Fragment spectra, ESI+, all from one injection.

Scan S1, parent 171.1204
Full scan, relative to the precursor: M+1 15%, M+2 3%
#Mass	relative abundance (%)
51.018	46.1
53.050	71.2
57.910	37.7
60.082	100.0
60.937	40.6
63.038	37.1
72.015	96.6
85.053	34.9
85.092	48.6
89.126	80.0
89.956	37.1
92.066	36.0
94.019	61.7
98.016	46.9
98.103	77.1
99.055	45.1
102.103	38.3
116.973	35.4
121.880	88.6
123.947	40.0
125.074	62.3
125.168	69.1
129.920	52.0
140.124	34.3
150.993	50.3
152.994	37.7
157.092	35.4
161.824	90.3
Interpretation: Unknown. Observed at 469 s. Energy setting: 15.

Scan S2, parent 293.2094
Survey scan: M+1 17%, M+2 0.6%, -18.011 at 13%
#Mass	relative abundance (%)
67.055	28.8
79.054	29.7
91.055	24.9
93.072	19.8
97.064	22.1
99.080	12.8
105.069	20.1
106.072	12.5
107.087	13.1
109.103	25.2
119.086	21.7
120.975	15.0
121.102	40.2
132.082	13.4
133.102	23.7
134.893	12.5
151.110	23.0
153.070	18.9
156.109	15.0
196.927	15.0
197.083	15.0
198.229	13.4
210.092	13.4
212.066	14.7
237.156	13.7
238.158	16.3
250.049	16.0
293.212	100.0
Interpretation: Tentative composition C18H29O3+. Observed at 475 s. Energy setting: 15.

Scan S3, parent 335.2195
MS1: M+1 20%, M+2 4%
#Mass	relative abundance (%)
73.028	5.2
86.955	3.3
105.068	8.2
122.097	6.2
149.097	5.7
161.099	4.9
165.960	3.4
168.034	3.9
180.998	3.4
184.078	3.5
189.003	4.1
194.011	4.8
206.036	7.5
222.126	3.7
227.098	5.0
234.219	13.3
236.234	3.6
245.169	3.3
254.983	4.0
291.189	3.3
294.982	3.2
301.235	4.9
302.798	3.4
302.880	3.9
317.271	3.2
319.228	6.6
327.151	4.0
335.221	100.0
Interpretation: Mass differences fit H2S to 301.235. Observed at 433 s. Energy setting: 15.

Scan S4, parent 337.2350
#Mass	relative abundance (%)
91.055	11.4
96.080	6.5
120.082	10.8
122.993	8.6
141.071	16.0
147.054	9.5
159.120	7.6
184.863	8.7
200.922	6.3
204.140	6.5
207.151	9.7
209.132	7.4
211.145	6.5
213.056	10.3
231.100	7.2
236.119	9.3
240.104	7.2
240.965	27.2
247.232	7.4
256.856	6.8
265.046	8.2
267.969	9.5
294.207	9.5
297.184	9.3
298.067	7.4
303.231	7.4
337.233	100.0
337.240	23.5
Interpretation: Unassigned. The spectrum may be mixed. Observed at 441 s. Energy setting: 15.

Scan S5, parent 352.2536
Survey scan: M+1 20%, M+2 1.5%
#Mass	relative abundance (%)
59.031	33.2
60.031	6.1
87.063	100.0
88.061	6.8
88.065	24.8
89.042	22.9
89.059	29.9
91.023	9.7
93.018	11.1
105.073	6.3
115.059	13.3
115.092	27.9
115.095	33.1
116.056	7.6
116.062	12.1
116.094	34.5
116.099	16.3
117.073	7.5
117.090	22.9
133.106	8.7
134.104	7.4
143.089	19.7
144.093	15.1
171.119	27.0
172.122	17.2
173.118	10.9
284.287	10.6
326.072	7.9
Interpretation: Unassigned. Observed at 456 s. Energy setting: 15.

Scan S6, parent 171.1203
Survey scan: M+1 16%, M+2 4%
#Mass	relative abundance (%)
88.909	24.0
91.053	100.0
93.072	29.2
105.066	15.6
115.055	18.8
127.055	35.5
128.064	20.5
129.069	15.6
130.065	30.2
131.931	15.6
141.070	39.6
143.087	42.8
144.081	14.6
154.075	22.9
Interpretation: Tentative composition C10H19S+. Some main peaks are unassigned, so the spectrum may be mixed. Observed at 444 s. Energy setting: 15.

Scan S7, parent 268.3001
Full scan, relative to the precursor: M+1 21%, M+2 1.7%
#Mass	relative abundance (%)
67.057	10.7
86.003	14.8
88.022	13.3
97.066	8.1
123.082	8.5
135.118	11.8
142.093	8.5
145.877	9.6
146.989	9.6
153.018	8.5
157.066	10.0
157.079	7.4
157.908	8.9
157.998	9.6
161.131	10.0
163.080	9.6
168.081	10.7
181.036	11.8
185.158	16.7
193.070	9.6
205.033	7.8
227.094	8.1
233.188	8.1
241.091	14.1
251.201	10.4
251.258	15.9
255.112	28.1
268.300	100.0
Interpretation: Unknown. Observed at 463 s. Energy setting: 15.

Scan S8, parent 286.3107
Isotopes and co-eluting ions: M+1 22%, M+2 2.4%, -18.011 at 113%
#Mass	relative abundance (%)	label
79.055	5.0
83.084	3.8
90.945	4.2
97.100	8.7	C7H13+
112.016	6.5
114.986	3.6
122.988	3.6
131.017	4.1
133.101	4.9
145.089	5.3
147.117	4.8
157.951	4.2
159.079	3.7
160.116	7.5
168.905	4.7
171.065	5.1
175.075	4.5
176.042	5.0
179.069	4.9
184.897	6.7
188.081	4.7
193.060	4.6
197.138	4.2
200.100	4.0
202.906	4.0
217.018	6.7
268.301	100.0	C18H38N+ (loss of H2O)
269.304	20.7
Interpretation: Probably SPB 18:0;O, C18H39NO, as [M+H]+. Observed at 472 s. Energy setting: 15.

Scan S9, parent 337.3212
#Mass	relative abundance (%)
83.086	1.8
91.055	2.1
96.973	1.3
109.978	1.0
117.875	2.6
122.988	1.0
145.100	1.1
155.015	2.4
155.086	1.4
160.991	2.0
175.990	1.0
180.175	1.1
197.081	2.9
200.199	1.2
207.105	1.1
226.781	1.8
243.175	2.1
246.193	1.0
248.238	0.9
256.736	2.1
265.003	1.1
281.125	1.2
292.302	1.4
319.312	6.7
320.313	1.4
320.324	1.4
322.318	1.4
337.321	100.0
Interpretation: Mass differences fit H2O to 319.312. The spectrum may be mixed. Observed at 474 s. Energy setting: 15.

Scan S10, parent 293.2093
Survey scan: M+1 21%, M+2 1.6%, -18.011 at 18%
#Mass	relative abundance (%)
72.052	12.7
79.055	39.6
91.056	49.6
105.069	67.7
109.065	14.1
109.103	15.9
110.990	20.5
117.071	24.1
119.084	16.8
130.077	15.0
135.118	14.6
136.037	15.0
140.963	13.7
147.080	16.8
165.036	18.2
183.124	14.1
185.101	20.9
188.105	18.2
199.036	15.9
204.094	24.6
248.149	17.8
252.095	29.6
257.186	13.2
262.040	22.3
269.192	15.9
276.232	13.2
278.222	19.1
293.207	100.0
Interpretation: Tentative formulas, best first: C18H29O3+ (score 0.38, explains 36%). Observed at 436 s. Energy setting: 15.

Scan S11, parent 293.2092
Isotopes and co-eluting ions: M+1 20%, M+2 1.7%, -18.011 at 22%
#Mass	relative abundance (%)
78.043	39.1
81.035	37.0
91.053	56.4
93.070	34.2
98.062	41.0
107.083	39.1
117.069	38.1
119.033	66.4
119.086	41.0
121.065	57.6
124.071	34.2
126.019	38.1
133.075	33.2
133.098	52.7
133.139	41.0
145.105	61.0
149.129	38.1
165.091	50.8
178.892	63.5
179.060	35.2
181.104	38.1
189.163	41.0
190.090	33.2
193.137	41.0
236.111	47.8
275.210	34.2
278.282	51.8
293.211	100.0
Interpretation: Tentative composition C18H29O3+. This spectrum alone may not be enough to confirm it. Some main peaks are unassigned, so the spectrum may be mixed. Observed at 429 s. Energy setting: 15.

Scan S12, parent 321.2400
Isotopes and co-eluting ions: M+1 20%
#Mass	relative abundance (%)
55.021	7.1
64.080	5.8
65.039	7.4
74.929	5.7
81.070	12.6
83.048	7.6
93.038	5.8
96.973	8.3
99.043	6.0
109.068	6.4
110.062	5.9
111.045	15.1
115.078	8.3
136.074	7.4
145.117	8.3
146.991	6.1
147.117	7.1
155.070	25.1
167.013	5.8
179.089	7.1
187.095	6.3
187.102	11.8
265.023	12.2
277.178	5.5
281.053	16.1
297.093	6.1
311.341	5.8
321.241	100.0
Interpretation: No confident match or formula. Observed at 474 s. Energy setting: 15.

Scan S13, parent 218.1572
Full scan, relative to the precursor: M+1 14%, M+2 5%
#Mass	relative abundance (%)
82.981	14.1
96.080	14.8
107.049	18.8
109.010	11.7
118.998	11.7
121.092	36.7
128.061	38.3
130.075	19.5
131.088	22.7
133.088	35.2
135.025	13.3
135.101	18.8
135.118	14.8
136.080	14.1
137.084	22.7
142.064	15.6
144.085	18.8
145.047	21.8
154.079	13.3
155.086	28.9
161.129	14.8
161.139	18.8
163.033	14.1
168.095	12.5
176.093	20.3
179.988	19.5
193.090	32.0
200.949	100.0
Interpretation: No annotation. Observed at 445 s. Energy setting: 15.

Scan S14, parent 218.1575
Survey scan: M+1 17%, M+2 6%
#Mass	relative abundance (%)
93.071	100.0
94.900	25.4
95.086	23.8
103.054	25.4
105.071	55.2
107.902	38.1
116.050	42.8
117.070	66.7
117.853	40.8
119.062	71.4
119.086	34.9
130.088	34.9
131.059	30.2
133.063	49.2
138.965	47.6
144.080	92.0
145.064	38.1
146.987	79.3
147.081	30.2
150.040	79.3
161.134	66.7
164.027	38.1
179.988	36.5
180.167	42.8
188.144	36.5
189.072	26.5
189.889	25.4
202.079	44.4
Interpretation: Unknown. Observed at 461 s. Energy setting: 15.

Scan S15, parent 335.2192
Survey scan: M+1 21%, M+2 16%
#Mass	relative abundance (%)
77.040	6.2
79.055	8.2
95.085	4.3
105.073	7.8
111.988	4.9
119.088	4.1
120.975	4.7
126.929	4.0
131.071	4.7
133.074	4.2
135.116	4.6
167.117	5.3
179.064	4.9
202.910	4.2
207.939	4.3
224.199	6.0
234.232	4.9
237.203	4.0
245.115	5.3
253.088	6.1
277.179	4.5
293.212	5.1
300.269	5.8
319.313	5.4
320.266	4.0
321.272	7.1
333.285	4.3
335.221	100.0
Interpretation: Tentative composition C20H31O4+. This scan alone may not settle the call. Observed at 459 s. Energy setting: 15.

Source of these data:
Acquired on: Waters SYNAPT G2-S
